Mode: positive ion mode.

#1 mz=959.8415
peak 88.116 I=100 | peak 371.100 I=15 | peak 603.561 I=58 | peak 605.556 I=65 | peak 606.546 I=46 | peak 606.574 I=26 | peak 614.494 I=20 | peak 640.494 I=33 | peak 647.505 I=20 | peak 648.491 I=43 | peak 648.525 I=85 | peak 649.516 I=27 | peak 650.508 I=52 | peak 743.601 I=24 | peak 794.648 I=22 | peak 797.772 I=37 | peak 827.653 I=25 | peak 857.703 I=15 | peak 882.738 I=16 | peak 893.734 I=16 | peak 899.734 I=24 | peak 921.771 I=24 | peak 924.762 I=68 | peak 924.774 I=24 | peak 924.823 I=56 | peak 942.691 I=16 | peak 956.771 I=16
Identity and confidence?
Tentative composition C64H111O5+. RT 571 s.

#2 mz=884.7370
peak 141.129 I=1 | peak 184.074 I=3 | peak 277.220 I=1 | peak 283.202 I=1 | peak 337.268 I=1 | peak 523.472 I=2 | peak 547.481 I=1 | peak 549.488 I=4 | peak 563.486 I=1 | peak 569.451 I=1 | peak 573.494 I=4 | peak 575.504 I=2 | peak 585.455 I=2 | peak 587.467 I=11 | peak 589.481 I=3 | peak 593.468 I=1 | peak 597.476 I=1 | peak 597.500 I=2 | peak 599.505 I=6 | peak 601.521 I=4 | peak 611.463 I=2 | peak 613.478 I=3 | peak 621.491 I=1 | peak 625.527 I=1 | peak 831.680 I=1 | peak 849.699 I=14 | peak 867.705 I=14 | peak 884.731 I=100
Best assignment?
Mass differences fit H2O + NH3 to 849.699. Tentative composition C55H98NO7+. (p = 0.74). RT 535 s.

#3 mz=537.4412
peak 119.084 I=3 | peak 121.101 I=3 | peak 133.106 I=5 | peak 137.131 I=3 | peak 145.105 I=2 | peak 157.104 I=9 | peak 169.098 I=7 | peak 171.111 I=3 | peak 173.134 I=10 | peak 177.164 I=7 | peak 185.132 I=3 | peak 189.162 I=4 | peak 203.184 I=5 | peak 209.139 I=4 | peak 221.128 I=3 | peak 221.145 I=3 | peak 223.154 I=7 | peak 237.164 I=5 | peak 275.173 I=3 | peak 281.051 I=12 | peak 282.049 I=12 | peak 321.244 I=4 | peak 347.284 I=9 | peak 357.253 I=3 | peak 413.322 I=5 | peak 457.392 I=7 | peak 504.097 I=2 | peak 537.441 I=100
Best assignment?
Tentative composition C35H57N2O2+. RT 592 s.

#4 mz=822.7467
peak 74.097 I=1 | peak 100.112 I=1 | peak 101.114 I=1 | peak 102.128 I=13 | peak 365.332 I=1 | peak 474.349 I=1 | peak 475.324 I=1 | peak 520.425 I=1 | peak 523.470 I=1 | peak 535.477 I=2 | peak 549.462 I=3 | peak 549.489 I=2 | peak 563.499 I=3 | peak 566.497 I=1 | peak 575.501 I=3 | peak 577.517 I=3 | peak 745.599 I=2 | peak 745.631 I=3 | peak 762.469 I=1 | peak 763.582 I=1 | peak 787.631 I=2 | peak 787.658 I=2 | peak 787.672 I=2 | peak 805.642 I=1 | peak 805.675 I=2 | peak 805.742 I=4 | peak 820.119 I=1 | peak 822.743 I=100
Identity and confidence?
Small ions: 102.128 C6H16N+, 100.112 C6H14N+, 74.097 C4H12N+. No formula scored well. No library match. RT 575 s.

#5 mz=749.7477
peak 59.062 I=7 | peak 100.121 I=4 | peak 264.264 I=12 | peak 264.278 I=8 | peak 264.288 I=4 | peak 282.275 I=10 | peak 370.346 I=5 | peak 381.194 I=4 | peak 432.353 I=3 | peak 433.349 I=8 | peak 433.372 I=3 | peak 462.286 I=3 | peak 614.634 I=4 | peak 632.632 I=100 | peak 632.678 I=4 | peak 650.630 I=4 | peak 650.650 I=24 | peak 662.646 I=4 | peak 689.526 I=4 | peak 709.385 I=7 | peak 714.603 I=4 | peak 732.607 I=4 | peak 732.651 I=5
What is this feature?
Candidate ion formulas, none certain: C48H97N2O3+ 0.19. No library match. RT 540 s.

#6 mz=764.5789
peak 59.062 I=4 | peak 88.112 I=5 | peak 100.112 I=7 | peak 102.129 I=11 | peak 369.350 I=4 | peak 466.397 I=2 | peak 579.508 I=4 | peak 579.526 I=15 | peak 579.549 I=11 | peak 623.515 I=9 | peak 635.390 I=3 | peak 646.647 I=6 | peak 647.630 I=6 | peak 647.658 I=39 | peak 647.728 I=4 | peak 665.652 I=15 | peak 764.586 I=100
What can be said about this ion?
Small ions: 102.129 C6H16N+, 100.112 C6H14N+, 88.112 C5H14N+. No formula scored well. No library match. RT 546 s.

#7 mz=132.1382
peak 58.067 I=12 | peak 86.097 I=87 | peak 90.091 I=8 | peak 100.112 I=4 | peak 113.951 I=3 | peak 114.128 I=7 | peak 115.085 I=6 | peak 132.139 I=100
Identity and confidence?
Mass differences fit C2H6O to 86.097. Tentative composition C7H18NO+. This spectrum alone may not be enough to confirm it. (p = 0.81). RT 577 s.
Candidates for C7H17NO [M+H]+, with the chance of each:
N-methyl-N-propylpropan-1-amine oxide, CCC[N+](C)([O-])CCC (in silico) (0.10)
something else (0.90)

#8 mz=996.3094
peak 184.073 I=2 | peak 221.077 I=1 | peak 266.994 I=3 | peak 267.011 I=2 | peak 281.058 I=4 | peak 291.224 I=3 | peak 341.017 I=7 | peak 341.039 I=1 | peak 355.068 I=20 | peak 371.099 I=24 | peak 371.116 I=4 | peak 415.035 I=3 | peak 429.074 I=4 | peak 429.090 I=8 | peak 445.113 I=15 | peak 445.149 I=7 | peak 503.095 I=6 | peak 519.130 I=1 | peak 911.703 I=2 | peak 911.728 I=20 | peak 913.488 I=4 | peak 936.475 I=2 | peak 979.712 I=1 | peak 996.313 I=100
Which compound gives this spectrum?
Likely siloxane background ion. (p = 0.95). RT 525 s.

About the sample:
Organism listed for the study: Homo sapiens
Data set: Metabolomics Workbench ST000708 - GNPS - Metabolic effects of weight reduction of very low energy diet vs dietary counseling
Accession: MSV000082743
